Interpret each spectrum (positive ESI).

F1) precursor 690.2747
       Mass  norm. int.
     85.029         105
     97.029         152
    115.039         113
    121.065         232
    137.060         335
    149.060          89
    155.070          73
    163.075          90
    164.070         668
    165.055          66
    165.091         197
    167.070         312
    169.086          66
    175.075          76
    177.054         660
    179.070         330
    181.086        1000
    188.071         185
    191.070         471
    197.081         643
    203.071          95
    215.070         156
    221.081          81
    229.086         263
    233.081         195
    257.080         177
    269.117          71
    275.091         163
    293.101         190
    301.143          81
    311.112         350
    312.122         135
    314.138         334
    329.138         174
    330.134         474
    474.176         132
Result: Ion C34H44NO14+, likely [M+H]+ of C34H43NO14; structure open. Estimated probability 0.85. RT = 4.6 min.
Peak assignments: 85.029 C4H5O2+; 97.029 C5H5O2+; 115.039 C5H7O3+; 121.065 C8H9O+; 137.060 C8H9O2+; 149.060 C9H9O2+; 155.070 C8H11O3+; 163.075 C10H11O2+; 164.070 C9H10NO2+; 165.055 C9H9O3+; 165.091 C10H13O2+; 167.070 C9H11O3+; 169.086 C9H13O3+; 175.075 C11H11O2+; 177.054 C10H9O3+; 179.070 C10H11O3+; 181.086 C10H13O3+; 188.071 C11H10NO2+; 191.070 C11H11O3+; 197.081 C10H13O4+; 203.071 C12H11O3+; 215.070 C13H11O3+; 221.081 C12H13O4+; 229.086 C14H13O3+; 233.081 C13H13O4+; 257.080 C15H13O4+; 269.117 C17H17O3+; 275.091 C15H15O5+; 293.101 C15H17O6+; 301.143 C18H21O4+; 311.112 C15H19O7+; 312.122 C18H18NO4+; 314.138 C18H20NO4+; 329.138 C19H21O5+; 330.134 C18H20NO5+; 474.176 C24H28NO9+

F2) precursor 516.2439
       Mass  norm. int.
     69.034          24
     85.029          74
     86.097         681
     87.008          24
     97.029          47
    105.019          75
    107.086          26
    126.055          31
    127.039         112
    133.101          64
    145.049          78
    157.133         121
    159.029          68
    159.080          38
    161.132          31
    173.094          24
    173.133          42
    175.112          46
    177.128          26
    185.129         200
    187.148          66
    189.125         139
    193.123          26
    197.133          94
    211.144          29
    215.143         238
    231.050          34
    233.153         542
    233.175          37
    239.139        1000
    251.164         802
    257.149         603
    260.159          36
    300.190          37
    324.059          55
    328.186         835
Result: The ion is C24H38NO11+. A better scan would help confirm this. RT = 4.6 min

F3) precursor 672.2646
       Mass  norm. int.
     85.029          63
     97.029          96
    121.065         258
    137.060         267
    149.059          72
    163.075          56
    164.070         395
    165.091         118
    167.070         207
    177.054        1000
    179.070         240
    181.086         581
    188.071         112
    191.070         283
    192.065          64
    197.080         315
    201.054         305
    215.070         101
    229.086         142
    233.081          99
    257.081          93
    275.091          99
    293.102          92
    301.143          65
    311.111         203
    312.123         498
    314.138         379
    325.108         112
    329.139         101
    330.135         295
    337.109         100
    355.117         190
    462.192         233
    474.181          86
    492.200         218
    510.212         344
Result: Ion C34H42NO13+, likely [M+H]+ of C34H41NO13; structure open. Estimated probability 0.77. RT = 4.7 min.
Peak assignments: 85.029 C4H5O2+; 97.029 C5H5O2+; 121.065 C8H9O+; 137.060 C8H9O2+; 149.059 C9H9O2+; 163.075 C10H11O2+; 164.070 C9H10NO2+; 165.091 C10H13O2+; 167.070 C9H11O3+; 177.054 C10H9O3+; 179.070 C10H11O3+; 181.086 C10H13O3+; 188.071 C11H10NO2+; 191.070 C11H11O3+; 192.065 C10H10NO3+; 197.080 C10H13O4+; 201.054 C12H9O3+; 215.070 C13H11O3+; 229.086 C14H13O3+; 233.081 C13H13O4+; 257.081 C15H13O4+; 275.091 C15H15O5+; 293.102 C15H17O6+; 301.143 C18H21O4+; 312.123 C18H18NO4+; 314.138 C18H20NO4+; 325.108 C19H17O5+; 329.139 C19H21O5+; 355.117 C20H19O6+; 462.192 C27H28NO6+; 492.200 C28H30NO7+; 510.212 C28H32NO8+

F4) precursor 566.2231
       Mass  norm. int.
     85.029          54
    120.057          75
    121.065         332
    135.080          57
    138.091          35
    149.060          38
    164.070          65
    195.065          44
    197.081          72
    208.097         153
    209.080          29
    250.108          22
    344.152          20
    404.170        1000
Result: Ion formula probably C27H36NO12+. A better scan would help confirm this. Estimated probability 0.76. RT = 4.7 min.
Peak assignments: 85.029 C4H5O2+; 121.065 C8H9O+; 135.080 C9H11O+; 164.070 C9H10NO2+; 195.065 C10H11O4+; 197.081 C10H13O4+; 208.097 C11H14NO3+; 404.170 C21H26NO7+

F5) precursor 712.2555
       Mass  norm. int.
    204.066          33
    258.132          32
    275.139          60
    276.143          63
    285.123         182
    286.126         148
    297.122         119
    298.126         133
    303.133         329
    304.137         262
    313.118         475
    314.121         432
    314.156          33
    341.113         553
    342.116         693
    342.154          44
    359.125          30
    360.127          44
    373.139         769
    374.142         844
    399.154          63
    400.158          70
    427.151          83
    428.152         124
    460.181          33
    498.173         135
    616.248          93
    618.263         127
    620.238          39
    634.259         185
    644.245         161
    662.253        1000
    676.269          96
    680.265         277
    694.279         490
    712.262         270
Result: The ion is C34H43NNaO14+. A better scan would help confirm this. RT = 4.7 min

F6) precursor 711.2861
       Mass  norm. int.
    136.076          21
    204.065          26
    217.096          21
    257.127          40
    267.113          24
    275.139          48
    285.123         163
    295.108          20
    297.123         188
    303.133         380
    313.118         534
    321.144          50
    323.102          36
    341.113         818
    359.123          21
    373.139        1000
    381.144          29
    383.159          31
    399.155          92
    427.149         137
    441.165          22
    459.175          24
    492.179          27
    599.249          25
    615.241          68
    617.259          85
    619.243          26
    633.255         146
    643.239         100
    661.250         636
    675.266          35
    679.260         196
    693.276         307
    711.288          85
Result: Ion formula probably C35H43N4O12+. Estimated probability 0.52. RT = 4.7 min.
Peak assignments: 275.139 C15H19N2O3+; 285.123 C16H17N2O3+; 297.123 C17H17N2O3+; 303.133 C16H19N2O4+; 313.118 C17H17N2O4+; 321.144 C16H21N2O5+; 341.113 C18H17N2O5+; 373.139 C19H21N2O6+; 399.155 C21H23N2O6+; 427.149 C22H23N2O7+; 633.255 C33H37N4O9+ (C2H6O3 lost); 643.239 C34H35N4O9+ (CH8O3 lost); 661.250 C34H37N4O10+ (CH6O2 lost); 679.260 C34H39N4O11+ (CH4O lost); 693.276 C35H41N4O11+ (H2O lost); 711.288 precursor

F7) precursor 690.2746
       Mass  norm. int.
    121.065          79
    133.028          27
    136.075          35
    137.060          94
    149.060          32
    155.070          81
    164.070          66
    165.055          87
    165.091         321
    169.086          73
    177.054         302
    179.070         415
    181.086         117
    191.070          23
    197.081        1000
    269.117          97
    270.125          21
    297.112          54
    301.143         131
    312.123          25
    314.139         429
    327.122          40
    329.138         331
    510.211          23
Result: Ion formula probably C34H44NO14+. Estimated probability 0.59. RT = 4.7 min.
Peak assignments: 121.065 C8H9O+; 137.060 C8H9O2+; 155.070 C8H11O3+; 164.070 C9H10NO2+; 165.055 C9H9O3+; 165.091 C10H13O2+; 169.086 C9H13O3+; 177.054 C10H9O3+; 179.070 C10H11O3+; 181.086 C10H13O3+; 197.081 C10H13O4+; 269.117 C17H17O3+; 297.112 C18H17O4+; 301.143 C18H21O4+; 314.139 C18H20NO4+; 327.122 C19H19O5+; 329.138 C19H21O5+

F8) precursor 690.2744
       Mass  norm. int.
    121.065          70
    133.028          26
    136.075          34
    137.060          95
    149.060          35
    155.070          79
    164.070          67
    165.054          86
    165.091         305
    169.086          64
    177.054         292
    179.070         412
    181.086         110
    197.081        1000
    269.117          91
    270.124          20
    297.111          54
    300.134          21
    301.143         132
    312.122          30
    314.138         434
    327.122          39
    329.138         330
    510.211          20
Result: Ion formula probably C34H44NO14+. Estimated probability 0.59. RT = 4.7 min.
Peak assignments: 121.065 C8H9O+; 137.060 C8H9O2+; 155.070 C8H11O3+; 164.070 C9H10NO2+; 165.054 C9H9O3+; 165.091 C10H13O2+; 169.086 C9H13O3+; 177.054 C10H9O3+; 179.070 C10H11O3+; 181.086 C10H13O3+; 197.081 C10H13O4+; 269.117 C17H17O3+; 297.111 C18H17O4+; 301.143 C18H21O4+; 314.138 C18H20NO4+; 329.138 C19H21O5+

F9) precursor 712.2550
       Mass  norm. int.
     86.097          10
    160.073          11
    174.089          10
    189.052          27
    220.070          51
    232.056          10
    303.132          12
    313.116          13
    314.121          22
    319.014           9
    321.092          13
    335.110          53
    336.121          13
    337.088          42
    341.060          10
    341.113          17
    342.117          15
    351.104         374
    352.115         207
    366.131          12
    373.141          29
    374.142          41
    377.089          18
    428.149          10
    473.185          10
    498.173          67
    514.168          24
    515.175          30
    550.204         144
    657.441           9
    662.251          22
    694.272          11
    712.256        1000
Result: Ion formula probably C34H43NNaO14+. A better scan would help confirm this. Estimated probability 0.74. RT = 4.7 min.
Peak assignments: 189.052 C9H10NaO3+; 220.070 C10H13NaO4+•; 314.121 C12H21NNaO7+; 335.110 C15H20NaO7+; 351.104 C15H20NaO8+; 352.115 C18H19NNaO5+; 373.141 C22H22NaO4+; 374.142 C14H25NNaO9+; 498.173 C24H29NNaO9+; 514.168 C24H29NNaO10+; 550.204 C28H33NNaO9+; 712.256 precursor

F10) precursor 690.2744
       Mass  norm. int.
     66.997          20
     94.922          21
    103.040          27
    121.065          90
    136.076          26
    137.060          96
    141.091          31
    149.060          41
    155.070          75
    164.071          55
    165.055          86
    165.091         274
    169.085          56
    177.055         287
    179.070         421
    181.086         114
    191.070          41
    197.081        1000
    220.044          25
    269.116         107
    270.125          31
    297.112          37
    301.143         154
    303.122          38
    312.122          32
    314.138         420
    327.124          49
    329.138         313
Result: Ion formula probably C34H44NO14+. Estimated probability 0.59. RT = 4.7 min.
Peak assignments: 121.065 C8H9O+; 137.060 C8H9O2+; 149.060 C9H9O2+; 155.070 C8H11O3+; 164.071 C9H10NO2+; 165.055 C9H9O3+; 165.091 C10H13O2+; 169.085 C9H13O3+; 177.055 C10H9O3+; 179.070 C10H11O3+; 181.086 C10H13O3+; 191.070 C11H11O3+; 197.081 C10H13O4+; 301.143 C18H21O4+; 314.138 C18H20NO4+; 327.124 C19H19O5+; 329.138 C19H21O5+

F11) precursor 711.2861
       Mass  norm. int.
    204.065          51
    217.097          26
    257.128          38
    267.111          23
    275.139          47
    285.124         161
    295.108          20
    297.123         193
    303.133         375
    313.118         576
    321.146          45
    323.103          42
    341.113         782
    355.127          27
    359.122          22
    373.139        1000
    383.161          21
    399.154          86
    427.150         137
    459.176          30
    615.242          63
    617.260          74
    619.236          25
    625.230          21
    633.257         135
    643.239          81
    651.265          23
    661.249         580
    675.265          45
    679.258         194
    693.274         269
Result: Ion formula probably C35H43N4O12+. Estimated probability 0.52. RT = 4.8 min.
Peak assignments: 204.065 C11H10NO3+; 275.139 C15H19N2O3+; 285.124 C16H17N2O3+; 297.123 C17H17N2O3+; 303.133 C16H19N2O4+; 313.118 C17H17N2O4+; 323.103 C18H15N2O4+; 341.113 C18H17N2O5+; 373.139 C19H21N2O6+; 399.154 C21H23N2O6+; 427.150 C22H23N2O7+; 643.239 C34H35N4O9+ (CH8O3 lost); 661.249 C34H37N4O10+ (CH6O2 lost); 675.265 C35H39N4O10+ (2 H2O lost)

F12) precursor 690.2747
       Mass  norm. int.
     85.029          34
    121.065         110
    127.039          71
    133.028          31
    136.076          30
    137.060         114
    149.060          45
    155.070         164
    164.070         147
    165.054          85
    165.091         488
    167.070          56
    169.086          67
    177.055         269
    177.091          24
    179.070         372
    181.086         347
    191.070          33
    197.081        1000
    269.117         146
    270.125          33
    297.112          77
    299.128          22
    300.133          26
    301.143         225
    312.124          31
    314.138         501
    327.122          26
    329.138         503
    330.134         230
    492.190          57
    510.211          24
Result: Ion formula probably C34H44NO14+. Estimated probability 0.59. RT = 4.8 min.
Peak assignments: 121.065 C8H9O+; 127.039 C6H7O3+; 137.060 C8H9O2+; 149.060 C9H9O2+; 155.070 C8H11O3+; 164.070 C9H10NO2+; 165.054 C9H9O3+; 165.091 C10H13O2+; 167.070 C9H11O3+; 169.086 C9H13O3+; 177.055 C10H9O3+; 179.070 C10H11O3+; 181.086 C10H13O3+; 197.081 C10H13O4+; 269.117 C17H17O3+; 297.112 C18H17O4+; 301.143 C18H21O4+; 314.138 C18H20NO4+; 329.138 C19H21O5+; 330.134 C18H20NO5+

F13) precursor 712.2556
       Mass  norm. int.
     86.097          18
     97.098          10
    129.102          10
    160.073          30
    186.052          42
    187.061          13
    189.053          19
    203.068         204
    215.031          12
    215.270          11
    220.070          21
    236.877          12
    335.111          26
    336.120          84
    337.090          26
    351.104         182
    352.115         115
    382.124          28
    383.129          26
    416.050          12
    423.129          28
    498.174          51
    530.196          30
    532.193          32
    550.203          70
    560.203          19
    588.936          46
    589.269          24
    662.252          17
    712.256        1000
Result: Ion C34H43NNaO14+, likely [M+Na]+ of C34H43NO14; structure open. A better scan would help confirm this. Estimated probability 0.82. RT = 4.8 min.
Peak assignments: 86.097 C5H12N+; 160.073 C8H11NNaO+; 186.052 C9H9NNaO2+; 187.061 C8H11O5+; 189.053 C9H10NaO3+; 203.068 C10H12NaO3+; 215.031 C10H8NaO4+; 220.070 C10H13NaO4+•; 335.111 C15H20NaO7+; 336.120 C18H19NNaO4+; 337.090 C14H18NaO8+; 352.115 C18H19NNaO5+; 383.129 C25H19O4+; 423.129 C20H23O10+; 530.196 C22H35NaO13+•; 532.193 C28H31NNaO8+; 550.203 C28H33NNaO9+; 712.256 precursor

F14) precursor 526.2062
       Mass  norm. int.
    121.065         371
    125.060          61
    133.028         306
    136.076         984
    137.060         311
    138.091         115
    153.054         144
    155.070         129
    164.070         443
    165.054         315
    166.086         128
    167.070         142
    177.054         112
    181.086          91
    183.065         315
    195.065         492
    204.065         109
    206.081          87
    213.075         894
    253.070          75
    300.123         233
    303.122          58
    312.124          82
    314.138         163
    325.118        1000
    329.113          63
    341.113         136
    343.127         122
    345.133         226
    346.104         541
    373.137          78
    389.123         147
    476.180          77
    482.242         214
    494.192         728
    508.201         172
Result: Ion C28H32NO9+, likely [M+H]+ of C28H31NO9; structure open. Estimated probability 0.77. RT = 4.8 min.
Peak assignments: 121.065 C8H9O+; 125.060 C7H9O2+; 133.028 C8H5O2+; 136.076 C8H10NO+; 137.060 C8H9O2+; 138.091 C8H12NO+; 153.054 C8H9O3+; 155.070 C8H11O3+; 164.070 C9H10NO2+; 165.054 C9H9O3+; 166.086 C9H12NO2+; 167.070 C9H11O3+; 177.054 C10H9O3+; 181.086 C10H13O3+; 183.065 C9H11O4+; 195.065 C10H11O4+; 204.065 C11H10NO3+; 206.081 C11H12NO3+; 213.075 C10H13O5+; 253.070 C12H13O6+; 300.123 C17H18NO4+; 303.122 C17H19O5+; 312.124 C18H18NO4+; 314.138 C18H20NO4+; 343.127 C15H21NO8+•; 345.133 C19H21O6+; 346.104 C18H18O7+•; 389.123 C20H21O8+

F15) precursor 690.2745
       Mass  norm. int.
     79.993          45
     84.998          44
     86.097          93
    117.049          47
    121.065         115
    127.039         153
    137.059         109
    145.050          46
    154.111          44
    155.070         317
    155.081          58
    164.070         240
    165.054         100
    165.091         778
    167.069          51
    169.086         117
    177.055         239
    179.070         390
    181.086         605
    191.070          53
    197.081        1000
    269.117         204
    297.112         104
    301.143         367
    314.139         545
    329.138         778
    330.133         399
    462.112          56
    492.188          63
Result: Ion formula probably C34H44NO14+. Estimated probability 0.59. RT = 4.8 min.
Peak assignments: 86.097 C5H12N+; 121.065 C8H9O+; 127.039 C6H7O3+; 137.059 C8H9O2+; 145.050 C6H9O4+; 155.070 C8H11O3+; 164.070 C9H10NO2+; 165.054 C9H9O3+; 165.091 C10H13O2+; 167.069 C9H11O3+; 169.086 C9H13O3+; 177.055 C10H9O3+; 179.070 C10H11O3+; 181.086 C10H13O3+; 191.070 C11H11O3+; 197.081 C10H13O4+; 269.117 C17H17O3+; 297.112 C18H17O4+; 301.143 C18H21O4+; 314.139 C18H20NO4+; 329.138 C19H21O5+; 330.133 C18H20NO5+; 492.188 C24H30NO10+

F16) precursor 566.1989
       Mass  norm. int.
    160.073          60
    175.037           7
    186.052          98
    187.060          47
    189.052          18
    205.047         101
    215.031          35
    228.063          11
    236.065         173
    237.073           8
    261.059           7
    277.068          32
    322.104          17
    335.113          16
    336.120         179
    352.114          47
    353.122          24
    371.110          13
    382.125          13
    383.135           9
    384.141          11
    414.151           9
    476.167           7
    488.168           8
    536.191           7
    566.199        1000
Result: Ion C28H33NNaO10+, likely [M+Na]+ of C28H33NO10; structure open. Estimated probability 0.87. RT = 4.8 min.
Peak assignments: 160.073 C8H11NNaO+; 175.037 C8H8NaO3+; 186.052 C9H9NNaO2+; 187.060 C8H11O5+; 189.052 C9H10NaO3+; 205.047 C9H10NaO4+; 215.031 C10H8NaO4+; 228.063 C11H11NNaO3+; 236.065 C10H13NaO5+•; 237.073 C10H14NaO5+; 277.068 C12H14NaO6+; 335.113 C17H19O7+; 336.120 C18H19NNaO4+; 352.114 C18H19NNaO5+; 353.122 C17H21O8+; 371.110 C18H20NaO7+; 382.125 C19H21NNaO6+; 383.135 C18H23O9+; 384.141 C19H23NNaO6+; 414.151 C20H25NNaO7+; 488.168 C26H27NNaO7+ (C2H6O3 lost); 566.199 precursor

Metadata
Study organism: Viridiplantae
Mass spectrometer: Orbitrap Fusion
Sample: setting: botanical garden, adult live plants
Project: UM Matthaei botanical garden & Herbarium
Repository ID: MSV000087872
